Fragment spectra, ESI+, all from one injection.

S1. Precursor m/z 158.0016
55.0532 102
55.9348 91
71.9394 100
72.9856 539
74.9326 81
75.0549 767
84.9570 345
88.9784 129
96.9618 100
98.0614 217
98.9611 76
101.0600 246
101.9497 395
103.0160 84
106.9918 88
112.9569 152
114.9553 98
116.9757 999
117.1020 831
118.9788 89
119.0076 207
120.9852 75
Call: Unassigned. It comes off at 7.3 min.

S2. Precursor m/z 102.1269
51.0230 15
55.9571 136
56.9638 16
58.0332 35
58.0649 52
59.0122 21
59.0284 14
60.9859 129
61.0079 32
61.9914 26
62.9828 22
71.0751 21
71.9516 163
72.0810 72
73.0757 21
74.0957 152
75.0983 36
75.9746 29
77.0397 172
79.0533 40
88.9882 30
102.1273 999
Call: Likely formula C6H15N ([M+H]+, ion C6H16N+). It comes off at 7.1 min.

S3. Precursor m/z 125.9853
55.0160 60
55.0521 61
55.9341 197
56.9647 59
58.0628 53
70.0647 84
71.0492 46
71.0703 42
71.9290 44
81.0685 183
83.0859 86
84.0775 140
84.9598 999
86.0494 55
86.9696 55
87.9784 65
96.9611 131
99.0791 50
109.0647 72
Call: Unassigned. It comes off at 6.9 min.

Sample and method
Organism listed for the study: Homo sapiens
Mass spectrometer: 6545 Q-TOF LC/MS
Dataset: Metabolomics Workbench ST001610 - GNPS Control (DMSO 0.1%; v/v) and 10 uM DRB18 treated A549 lung cancer cells in vitro for 48 hours
MassIVE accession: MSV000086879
